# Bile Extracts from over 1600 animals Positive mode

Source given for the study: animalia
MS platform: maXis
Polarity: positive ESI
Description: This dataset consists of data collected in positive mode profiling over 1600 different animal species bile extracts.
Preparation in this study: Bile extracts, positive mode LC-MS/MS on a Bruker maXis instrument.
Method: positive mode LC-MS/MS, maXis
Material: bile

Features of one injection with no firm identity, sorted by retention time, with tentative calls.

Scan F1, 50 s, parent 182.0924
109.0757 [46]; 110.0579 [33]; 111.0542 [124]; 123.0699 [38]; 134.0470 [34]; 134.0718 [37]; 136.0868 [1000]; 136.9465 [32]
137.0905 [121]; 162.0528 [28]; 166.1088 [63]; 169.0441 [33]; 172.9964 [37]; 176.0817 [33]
Tentative composition C8H12N3O2+. Estimated probability 0.56.
Peaks: 136.0868 C7H10N3+ (CH2O2 lost); 111.0542 C5H7N2O+ (C3H5NO lost); 109.0757 C6H9N2+ (C2H3NO2 lost)

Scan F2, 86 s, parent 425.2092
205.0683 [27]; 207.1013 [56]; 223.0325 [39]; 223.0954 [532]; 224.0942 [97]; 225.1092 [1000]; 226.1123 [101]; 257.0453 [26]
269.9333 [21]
Ion C20H34NaO8+, likely [M+Na]+ of C20H34O8; structure open. Estimated probability 0.81.
Peaks: 225.1092 C10H18NaO4+; 207.1013 C12H15O3+

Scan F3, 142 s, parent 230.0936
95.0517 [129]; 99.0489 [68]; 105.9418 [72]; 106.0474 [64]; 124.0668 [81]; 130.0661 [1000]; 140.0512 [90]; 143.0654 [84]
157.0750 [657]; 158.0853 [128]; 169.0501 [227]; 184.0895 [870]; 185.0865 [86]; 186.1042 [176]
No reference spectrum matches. Formula: undetermined. Neutral losses: CO2 to 186.1042, CH2O2 to 184.0895.

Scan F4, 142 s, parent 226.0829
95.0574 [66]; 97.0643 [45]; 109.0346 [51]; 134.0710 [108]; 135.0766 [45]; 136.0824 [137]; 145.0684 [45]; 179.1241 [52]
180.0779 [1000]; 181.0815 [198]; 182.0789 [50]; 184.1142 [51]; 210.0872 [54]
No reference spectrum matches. Candidate ion formulas, none certain: C9H12N3O4+, score 0.34. Neutral losses: CH2O2 to 180.0779.

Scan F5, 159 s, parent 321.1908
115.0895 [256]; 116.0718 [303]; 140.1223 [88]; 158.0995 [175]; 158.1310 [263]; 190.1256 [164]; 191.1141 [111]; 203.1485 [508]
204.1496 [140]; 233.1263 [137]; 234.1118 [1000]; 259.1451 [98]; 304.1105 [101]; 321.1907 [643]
Ion C16H25N4O3+, likely [M+H]+ of C16H24N4O3; structure open. Estimated probability 0.81.
Peaks: 321.1907 C16H25N4O3+ (precursor); 259.1451 C15H19N2O2+ (CH6N2O lost); 234.1118 C13H16NO3+ (C3H9N3 lost); 233.1263 C13H17N2O2+ (C3H8N2O lost); 203.1485 C8H19N4O2+; 191.1141 C6H15N4O3+; 116.0718 C5H10NO2+

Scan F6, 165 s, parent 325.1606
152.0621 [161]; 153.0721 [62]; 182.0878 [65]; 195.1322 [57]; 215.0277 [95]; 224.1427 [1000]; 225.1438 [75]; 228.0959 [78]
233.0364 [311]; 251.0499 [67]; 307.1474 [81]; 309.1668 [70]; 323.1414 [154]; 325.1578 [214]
Tentative composition C15H26NaO6+. This spectrum alone may not be enough to confirm it.

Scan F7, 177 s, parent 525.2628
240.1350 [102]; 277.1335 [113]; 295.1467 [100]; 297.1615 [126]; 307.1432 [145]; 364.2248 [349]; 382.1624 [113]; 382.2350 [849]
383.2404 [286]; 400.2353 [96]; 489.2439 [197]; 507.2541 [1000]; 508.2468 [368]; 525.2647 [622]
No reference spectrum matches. Formula: undetermined. Neutral losses: H2O to 507.2541, 2 H2O to 489.2439.

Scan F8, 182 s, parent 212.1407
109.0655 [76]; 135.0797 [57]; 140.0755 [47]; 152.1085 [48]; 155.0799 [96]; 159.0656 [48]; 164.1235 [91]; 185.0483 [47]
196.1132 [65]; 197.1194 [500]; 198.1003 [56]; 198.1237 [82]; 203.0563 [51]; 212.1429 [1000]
Ion C15H18N+, likely [M+H]+ of C15H17N; structure open. A better scan would help confirm this. Estimated probability 0.82.
Peaks: 212.1429 C15H18N+ (precursor); 196.1132 C14H14N+ (CH4 lost)
